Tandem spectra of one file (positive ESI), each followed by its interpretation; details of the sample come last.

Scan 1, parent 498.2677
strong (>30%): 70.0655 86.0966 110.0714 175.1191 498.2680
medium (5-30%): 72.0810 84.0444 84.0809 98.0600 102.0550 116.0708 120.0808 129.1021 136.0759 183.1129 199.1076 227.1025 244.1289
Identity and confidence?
C21H36N7O7+; most likely C21H35N7O7 as [M+H]+. No structure assigned. Likely class: Polypeptides. It comes off at 134 s.
Assigned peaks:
70.0655 C4H8N+
72.0810 C4H10N+
84.0444 C4H6NO+
84.0809 C5H10N+
86.0966 C5H12N+
98.0600 C5H8NO+
102.0550 C4H8NO2+
110.0714 C5H8N3+
116.0708 C5H10NO2+
120.0808 C8H10N+
136.0759 C8H10NO+
175.1191 C6H15N4O2+
183.1129 C9H15N2O2+
199.1076 C9H15N2O3+
227.1025 C10H15N2O4+
244.1289 C10H18N3O4+
498.2680 precursor

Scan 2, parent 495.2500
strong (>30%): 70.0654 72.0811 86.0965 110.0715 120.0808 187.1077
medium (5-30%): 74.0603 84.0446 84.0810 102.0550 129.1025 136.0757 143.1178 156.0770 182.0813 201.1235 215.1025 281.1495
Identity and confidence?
Ion formula probably C20H39N4O8S+. Another ion of the same compound would help confirm this. It comes off at 134 s.
Assigned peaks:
70.0654 C4H8N+
72.0811 C4H10N+
74.0603 C3H8NO+
84.0446 C4H6NO+
84.0810 C5H10N+
86.0965 C5H12N+
102.0550 C4H8NO2+
110.0715 C5H8N3+
120.0808 C8H10N+
136.0757 C8H10NO+
143.1178 C7H15N2O+
156.0770 C6H10N3O2+
182.0813 C9H12NO3+
187.1077 C8H15N2O3+
201.1235 C9H17N2O3+
215.1025 C9H15N2O4+
281.1495 C14H21N2O4+

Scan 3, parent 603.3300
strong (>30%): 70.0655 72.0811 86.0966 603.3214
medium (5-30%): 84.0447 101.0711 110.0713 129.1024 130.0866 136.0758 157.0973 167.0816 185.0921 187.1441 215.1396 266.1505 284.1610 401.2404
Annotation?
Low-mass fragments fit 157.0973 C7H13N2O2+, 136.0758 C8H10NO+, 130.0866 C6H12NO2+, 110.0713 C5H8N3+, 101.0711 C4H9N2O+, 86.0966 C5H12N+, 84.0447 C4H6NO+, 72.0811 C4H10N+, 70.0655 C4H8N+. Formula: undetermined. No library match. It comes off at 134 s.

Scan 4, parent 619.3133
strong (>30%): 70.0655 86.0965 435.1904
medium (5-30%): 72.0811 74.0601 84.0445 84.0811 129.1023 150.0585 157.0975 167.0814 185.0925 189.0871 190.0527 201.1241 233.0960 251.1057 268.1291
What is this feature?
Low-mass fragments fit 86.0965 C5H12N+, 84.0811 C5H10N+, 84.0445 C4H6NO+, 74.0601 C3H8NO+, 72.0811 C4H10N+, 70.0655 C4H8N+. Formula: undetermined. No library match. It comes off at 136 s.

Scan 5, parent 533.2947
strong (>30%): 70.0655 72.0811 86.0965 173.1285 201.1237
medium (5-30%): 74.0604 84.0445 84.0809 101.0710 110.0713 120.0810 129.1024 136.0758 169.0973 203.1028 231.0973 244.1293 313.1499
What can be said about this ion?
Ion formula probably C22H41N6O9+. It comes off at 137 s.
Assigned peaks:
70.0655 C4H8N+
72.0811 C4H10N+
74.0604 C3H8NO+
84.0445 C4H6NO+
84.0809 C5H10N+
86.0965 C5H12N+
101.0710 C4H9N2O+
110.0713 C5H8N3+
120.0810 C8H10N+
136.0758 C8H10NO+
169.0973 C8H13N2O2+
173.1285 C8H17N2O2+
201.1237 C9H17N2O3+
203.1028 C8H15N2O4+
231.0973 C9H15N2O5+
244.1293 C10H18N3O4+

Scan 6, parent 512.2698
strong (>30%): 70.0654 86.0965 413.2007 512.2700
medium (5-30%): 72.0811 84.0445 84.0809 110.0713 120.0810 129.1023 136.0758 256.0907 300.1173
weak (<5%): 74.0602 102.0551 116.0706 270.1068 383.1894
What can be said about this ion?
Ion formula probably C21H39N5NaO8+. It comes off at 137 s.
Assigned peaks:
70.0654 C4H8N+
72.0811 C4H10N+
74.0602 C3H8NO+
84.0445 C4H6NO+
84.0809 C5H10N+
86.0965 C5H12N+
102.0551 C4H8NO2+
110.0713 C5H8N3+
116.0706 C5H10NO2+
120.0810 C8H10N+
136.0758 C8H10NO+
256.0907 C8H15N3NaO5+
270.1068 C9H17N3NaO5+
300.1173 C10H19N3NaO6+
383.1894 C15H28N4NaO6+
413.2007 C16H30N4NaO7+ (C5H9NO lost)
512.2700 precursor

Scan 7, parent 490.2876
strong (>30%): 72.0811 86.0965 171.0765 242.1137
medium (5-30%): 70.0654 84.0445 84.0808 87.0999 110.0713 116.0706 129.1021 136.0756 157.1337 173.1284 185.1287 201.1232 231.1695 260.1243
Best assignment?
Ion formula probably C21H40N5O8+. It comes off at 137 s.
Assigned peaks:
70.0654 C4H8N+
72.0811 C4H10N+
84.0445 C4H6NO+
84.0808 C5H10N+
86.0965 C5H12N+
110.0713 C5H8N3+
116.0706 C5H10NO2+
136.0756 C8H10NO+
157.1337 C8H17N2O+
171.0765 C7H11N2O3+
173.1284 C8H17N2O2+
185.1287 C9H17N2O2+
201.1232 C9H17N2O3+
231.1695 C11H23N2O3+
242.1137 C10H16N3O4+
260.1243 C10H18N3O5+

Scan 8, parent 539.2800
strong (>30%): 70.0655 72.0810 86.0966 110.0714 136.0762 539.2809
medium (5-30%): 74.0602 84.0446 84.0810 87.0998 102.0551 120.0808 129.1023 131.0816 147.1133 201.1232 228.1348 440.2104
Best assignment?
Low-mass fragments fit 136.0762 C8H10NO+, 131.0816 C5H11N2O2+, 120.0808 C8H10N+, 102.0551 C4H8NO2+, 86.0966 C5H12N+, 84.0810 C5H10N+, 84.0446 C4H6NO+, 74.0602 C3H8NO+, 72.0810 C4H10N+, 70.0655 C4H8N+. Formula: undetermined. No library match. It comes off at 137 s.

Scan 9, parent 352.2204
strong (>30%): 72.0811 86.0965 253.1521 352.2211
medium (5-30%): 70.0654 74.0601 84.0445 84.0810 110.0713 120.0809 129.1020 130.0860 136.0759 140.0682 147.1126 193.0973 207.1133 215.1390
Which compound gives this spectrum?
C16H31N3NaO4+; most likely C16H31N3O4 as [M+Na]+. No structure assigned. It comes off at 138 s.
Assigned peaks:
70.0654 C4H8N+
72.0811 C4H10N+
74.0601 C3H8NO+
84.0445 C4H6NO+
84.0810 C5H10N+
86.0965 C5H12N+
110.0713 C5H8N3+
120.0809 C8H10N+
130.0860 C6H12NO2+
136.0759 C8H10NO+
140.0682 C5H11NNaO2+
147.1126 C6H15N2O2+
193.0973 C10H13N2O2+
215.1390 C10H19N2O3+
253.1521 C11H22N2NaO3+ (C5H9NO lost)
352.2211 precursor
Chance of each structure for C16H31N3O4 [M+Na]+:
Val-Val-Ile, CCC(C)C(NC(=O)C(NC(=O)C(N)C(C)C)C(C)C)C(=O)O: 0.10
Val-Val-Leu, CC(C)CC(NC(=O)C(NC(=O)C(N)C(C)C)C(C)C)C(=O)O: 0.03
other: 0.87

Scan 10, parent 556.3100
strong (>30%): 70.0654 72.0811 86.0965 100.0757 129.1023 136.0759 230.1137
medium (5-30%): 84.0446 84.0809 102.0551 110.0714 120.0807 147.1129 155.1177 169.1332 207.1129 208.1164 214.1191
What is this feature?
C24H42N7O8+; most likely C24H41N7O8 as [M+H]+. No structure assigned. A better scan would help confirm this. It comes off at 139 s.
Assigned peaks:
70.0654 C4H8N+
72.0811 C4H10N+
84.0446 C4H6NO+
84.0809 C5H10N+
86.0965 C5H12N+
100.0757 C5H10NO+
102.0551 C4H8NO2+
110.0714 C5H8N3+
120.0807 C8H10N+
136.0759 C8H10NO+
147.1129 C6H15N2O2+
155.1177 C8H15N2O+
169.1332 C9H17N2O+
207.1129 C11H15N2O2+
214.1191 C9H16N3O3+

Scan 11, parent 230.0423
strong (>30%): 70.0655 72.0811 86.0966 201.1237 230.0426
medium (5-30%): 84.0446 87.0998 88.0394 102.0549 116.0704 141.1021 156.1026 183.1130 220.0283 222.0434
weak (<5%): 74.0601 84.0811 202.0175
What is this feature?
Ion formula probably C10H9NNaO4+. Another ion of the same compound would help confirm this. Some main peaks are unassigned, so the spectrum may be mixed. It comes off at 140 s.

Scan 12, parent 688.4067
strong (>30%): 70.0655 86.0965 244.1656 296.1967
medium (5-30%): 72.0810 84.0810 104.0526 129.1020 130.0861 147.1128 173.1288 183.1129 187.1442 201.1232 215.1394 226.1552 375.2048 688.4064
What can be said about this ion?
Ion formula probably C31H58N7O8S+. It comes off at 140 s.
Assigned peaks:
70.0655 C4H8N+
72.0810 C4H10N+
84.0810 C5H10N+
86.0965 C5H12N+
104.0526 C4H10NS+
130.0861 C6H12NO2+
147.1128 C6H15N2O2+
173.1288 C8H17N2O2+
183.1129 C9H15N2O2+
187.1442 C9H19N2O2+
201.1232 C9H17N2O3+
215.1394 C10H19N2O3+
226.1552 C11H20N3O2+
244.1656 C11H22N3O3+
296.1967 C15H26N3O3+
688.4064 precursor
Chance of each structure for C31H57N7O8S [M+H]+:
CCC(C)C(NC(=O)C(NC(=O)C(N)C(C)C)C(C)O)C(=O)NC(CCSC)C(=O)N1CCCC1C(=O)NC(CCCCN)C(=O)O: 0.21
other: 0.79

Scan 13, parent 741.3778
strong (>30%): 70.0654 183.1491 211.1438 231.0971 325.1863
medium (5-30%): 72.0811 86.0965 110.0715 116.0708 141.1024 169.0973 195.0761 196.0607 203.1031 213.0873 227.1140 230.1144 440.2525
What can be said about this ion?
Ion formula probably C32H53N8O12+. It comes off at 141 s.
Assigned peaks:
70.0654 C4H8N+
72.0811 C4H10N+
86.0965 C5H12N+
110.0715 C5H8N3+
116.0708 C5H10NO2+
141.1024 C7H13N2O+
169.0973 C8H13N2O2+
183.1491 C10H19N2O+
195.0761 C9H11N2O3+
196.0607 C9H10NO4+
211.1438 C11H19N2O2+
227.1140 C9H15N4O3+
231.0971 C9H15N2O5+
Chance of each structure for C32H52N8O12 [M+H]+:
CC(C)CC(NC(=O)C1CCCN1C(=O)C(C)NC(=O)C(CCC(=O)O)NC(=O)C(N)C(C)O)C(=O)NC(CC(N)=O)C(=O)N1CCCC1C(=O)O (in silico): 0.12
other: 0.88

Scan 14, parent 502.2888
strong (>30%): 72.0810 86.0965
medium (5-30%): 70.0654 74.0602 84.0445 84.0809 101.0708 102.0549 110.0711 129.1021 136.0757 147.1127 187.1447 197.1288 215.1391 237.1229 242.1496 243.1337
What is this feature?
Ion formula probably C22H40N5O8+. It comes off at 142 s.
Assigned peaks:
70.0654 C4H8N+
72.0810 C4H10N+
74.0602 C3H8NO+
84.0445 C4H6NO+
84.0809 C5H10N+
86.0965 C5H12N+
101.0708 C4H9N2O+
102.0549 C4H8NO2+
110.0711 C5H8N3+
136.0757 C8H10NO+
147.1127 C6H15N2O2+
187.1447 C9H19N2O2+
197.1288 C10H17N2O2+
215.1391 C10H19N2O3+
237.1229 C12H17N2O3+
242.1496 C11H20N3O3+
243.1337 C11H19N2O4+

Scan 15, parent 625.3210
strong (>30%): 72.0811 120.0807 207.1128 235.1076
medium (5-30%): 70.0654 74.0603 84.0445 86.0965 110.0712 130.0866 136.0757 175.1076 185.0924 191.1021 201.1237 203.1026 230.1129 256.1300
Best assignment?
Ion formula probably C28H45N6O10+. It comes off at 145 s.
Assigned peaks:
70.0654 C4H8N+
72.0811 C4H10N+
74.0603 C3H8NO+
84.0445 C4H6NO+
86.0965 C5H12N+
110.0712 C5H8N3+
120.0807 C8H10N+
130.0866 C6H12NO2+
136.0757 C8H10NO+
175.1076 C7H15N2O3+
185.0924 C8H13N2O3+
191.1021 C7H15N2O4+
201.1237 C9H17N2O3+
203.1026 C8H15N2O4+
207.1128 C11H15N2O2+
230.1129 C9H16N3O4+
235.1076 C12H15N2O3+
256.1300 C11H18N3O4+

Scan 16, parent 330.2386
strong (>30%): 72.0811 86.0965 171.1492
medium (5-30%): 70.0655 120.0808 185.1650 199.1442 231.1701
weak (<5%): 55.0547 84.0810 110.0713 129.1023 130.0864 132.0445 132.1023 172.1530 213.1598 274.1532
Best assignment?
C16H32N3O4+; most likely C16H31N3O4 as [M+H]+. No structure assigned. It comes off at 146 s.
Assigned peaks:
70.0655 C4H8N+
72.0811 C4H10N+
84.0810 C5H10N+
86.0965 C5H12N+
120.0808 C8H10N+
171.1492 C9H19N2O+
185.1650 C10H21N2O+
199.1442 C10H19N2O2+
231.1701 C11H23N2O3+ (C5H9NO lost)
Chance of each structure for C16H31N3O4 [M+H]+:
Val-Val-Leu, CC(C)CC(NC(=O)C(NC(=O)C(N)C(C)C)C(C)C)C(=O)O: 0.29
Val-Val-Ile, CCC(C)C(NC(=O)C(NC(=O)C(N)C(C)C)C(C)C)C(=O)O: 0.18
other: 0.53

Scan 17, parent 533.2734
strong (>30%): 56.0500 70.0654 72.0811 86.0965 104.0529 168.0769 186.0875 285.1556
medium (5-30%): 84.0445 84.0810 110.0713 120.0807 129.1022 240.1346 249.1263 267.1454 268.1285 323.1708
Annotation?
Low-mass fragments fit 120.0807 C8H10N+, 110.0713 C5H8N3+, 86.0965 C5H12N+, 84.0810 C5H10N+, 84.0445 C4H6NO+, 72.0811 C4H10N+, 70.0654 C4H8N+, 56.0500 C3H6N+. Formula: undetermined. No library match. It comes off at 147 s.

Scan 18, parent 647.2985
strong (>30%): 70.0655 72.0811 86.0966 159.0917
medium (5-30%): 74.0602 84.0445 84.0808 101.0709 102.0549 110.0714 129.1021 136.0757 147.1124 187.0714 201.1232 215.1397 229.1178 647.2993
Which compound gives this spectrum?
Ion formula probably C28H44N6NaO10+. Another ion of the same compound would help confirm this. It comes off at 147 s.
Assigned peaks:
70.0655 C4H8N+
72.0811 C4H10N+
74.0602 C3H8NO+
84.0445 C4H6NO+
84.0808 C5H10N+
86.0966 C5H12N+
101.0709 C4H9N2O+
102.0549 C4H8NO2+
110.0714 C5H8N3+
136.0757 C8H10NO+
147.1124 C6H15N2O2+
159.0917 C10H11N2+
187.0714 C7H11N2O4+
201.1232 C9H17N2O3+
647.2993 precursor

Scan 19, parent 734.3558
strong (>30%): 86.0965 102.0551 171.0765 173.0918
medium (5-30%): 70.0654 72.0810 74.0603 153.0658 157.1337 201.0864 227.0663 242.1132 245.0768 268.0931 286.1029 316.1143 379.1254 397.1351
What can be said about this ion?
C30H52N7O14+; most likely C30H51N7O14 as [M+H]+. No structure assigned. Likely class: Polypeptides. It comes off at 147 s.
Assigned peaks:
70.0654 C4H8N+
72.0810 C4H10N+
74.0603 C3H8NO+
86.0965 C5H12N+
102.0551 C4H8NO2+
153.0658 C7H9N2O2+
157.1337 C8H17N2O+
171.0765 C7H11N2O3+
173.0918 C7H13N2O3+
201.0864 C8H13N2O4+
227.0663 C9H11N2O5+
242.1132 C10H16N3O4+
245.0768 C9H13N2O6+
286.1029 C11H16N3O6+

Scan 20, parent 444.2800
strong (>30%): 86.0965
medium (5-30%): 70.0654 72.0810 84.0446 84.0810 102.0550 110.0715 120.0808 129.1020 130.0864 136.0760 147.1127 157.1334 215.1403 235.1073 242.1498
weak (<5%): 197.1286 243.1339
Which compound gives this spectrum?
Ion formula probably C20H38N5O6+. It comes off at 147 s.
Assigned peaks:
70.0654 C4H8N+
72.0810 C4H10N+
84.0446 C4H6NO+
84.0810 C5H10N+
86.0965 C5H12N+
102.0550 C4H8NO2+
110.0715 C5H8N3+
120.0808 C8H10N+
130.0864 C6H12NO2+
136.0760 C8H10NO+
147.1127 C6H15N2O2+
157.1334 C8H17N2O+
197.1286 C10H17N2O2+
235.1073 C12H15N2O3+
242.1498 C11H20N3O3+
243.1339 C11H19N2O4+

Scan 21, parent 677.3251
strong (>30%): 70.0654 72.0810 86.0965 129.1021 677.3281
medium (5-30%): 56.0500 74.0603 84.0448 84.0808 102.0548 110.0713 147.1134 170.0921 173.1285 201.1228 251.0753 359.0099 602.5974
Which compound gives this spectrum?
Low-mass fragments fit 170.0921 C7H12N3O2+, 110.0713 C5H8N3+, 102.0548 C4H8NO2+, 86.0965 C5H12N+, 84.0808 C5H10N+, 84.0448 C4H6NO+, 74.0603 C3H8NO+, 72.0810 C4H10N+, 70.0654 C4H8N+, 56.0500 C3H6N+. Formula: undetermined. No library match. It comes off at 148 s.

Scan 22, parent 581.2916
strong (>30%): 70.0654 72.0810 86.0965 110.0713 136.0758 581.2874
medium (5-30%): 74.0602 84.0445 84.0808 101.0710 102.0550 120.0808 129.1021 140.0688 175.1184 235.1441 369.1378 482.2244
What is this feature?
Low-mass fragments fit 136.0758 C8H10NO+, 120.0808 C8H10N+, 110.0713 C5H8N3+, 102.0550 C4H8NO2+, 101.0710 C4H9N2O+, 86.0965 C5H12N+, 84.0808 C5H10N+, 84.0445 C4H6NO+, 74.0602 C3H8NO+, 72.0810 C4H10N+, 70.0654 C4H8N+. Formula: undetermined. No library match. It comes off at 148 s.

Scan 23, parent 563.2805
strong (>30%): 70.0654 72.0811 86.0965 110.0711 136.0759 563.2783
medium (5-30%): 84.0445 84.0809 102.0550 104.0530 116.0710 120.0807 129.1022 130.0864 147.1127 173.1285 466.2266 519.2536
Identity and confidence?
Ion formula probably C24H40N6NaO8+. It comes off at 149 s.
Assigned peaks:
70.0654 C4H8N+
72.0811 C4H10N+
84.0445 C4H6NO+
84.0809 C5H10N+
86.0965 C5H12N+
102.0550 C4H8NO2+
110.0711 C5H8N3+
116.0710 C5H10NO2+
120.0807 C8H10N+
130.0864 C6H12NO2+
136.0759 C8H10NO+
147.1127 C6H15N2O2+
173.1285 C8H17N2O2+
466.2266 C19H33N5NaO7+ (C5H7NO lost)
563.2783 precursor

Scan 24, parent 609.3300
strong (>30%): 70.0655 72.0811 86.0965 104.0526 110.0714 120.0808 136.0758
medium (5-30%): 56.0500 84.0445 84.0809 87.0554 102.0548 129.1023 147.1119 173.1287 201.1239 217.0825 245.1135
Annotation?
Low-mass fragments fit 136.0758 C8H10NO+, 120.0808 C8H10N+, 102.0548 C4H8NO2+, 87.0554 C3H7N2O+, 86.0965 C5H12N+, 84.0809 C5H10N+, 84.0445 C4H6NO+, 72.0811 C4H10N+, 70.0655 C4H8N+, 56.0500 C3H6N+. Formula: undetermined. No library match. It comes off at 149 s.

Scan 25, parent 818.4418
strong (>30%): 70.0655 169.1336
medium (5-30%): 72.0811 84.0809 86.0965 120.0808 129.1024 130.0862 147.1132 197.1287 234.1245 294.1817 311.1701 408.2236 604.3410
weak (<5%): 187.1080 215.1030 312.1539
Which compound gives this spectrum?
Tentatively CC(C)C(N)C(=O)NC(CC(=O)O)C(=O)N1CCCC1C(=O)NC(C(=O)NC(CC(N)=O)C(=O)NC(Cc1ccccc1)C(=O)NC(CCCCN)C(=O)O)C(C)C or a related isomer (C38H59N9O11, [M+H]+). It comes off at 150 s.
Assigned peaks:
70.0655 C4H8N+
72.0811 C4H10N+
84.0809 C5H10N+
86.0965 C5H12N+
120.0808 C8H10N+
130.0862 C6H12NO2+
147.1132 C6H15N2O2+
169.1336 C9H17N2O+
197.1287 C10H17N2O2+
234.1245 C12H16N3O2+
294.1817 C15H24N3O3+
Chance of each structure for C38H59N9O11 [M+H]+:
CC(C)C(N)C(=O)NC(CC(=O)O)C(=O)N1CCCC1C(=O)NC(C(=O)NC(CC(N)=O)C(=O)NC(Cc1ccccc1)C(=O)NC(CCCCN)C(=O)O)C(C)C: 0.61
other: 0.39

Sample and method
Organism or sample type: Mus musculus
Acquired on: Q Exactive
Study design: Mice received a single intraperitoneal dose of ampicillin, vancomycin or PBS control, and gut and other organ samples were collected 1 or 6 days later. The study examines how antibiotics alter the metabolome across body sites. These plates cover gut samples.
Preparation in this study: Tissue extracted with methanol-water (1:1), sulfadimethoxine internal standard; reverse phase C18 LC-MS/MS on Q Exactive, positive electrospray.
Extract: methanol-water (1:1)
Method: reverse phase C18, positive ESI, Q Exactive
Material: caecum
Dataset: ABX 3D Mouse Plates 1-16
Keywords: 3DMouse
Repository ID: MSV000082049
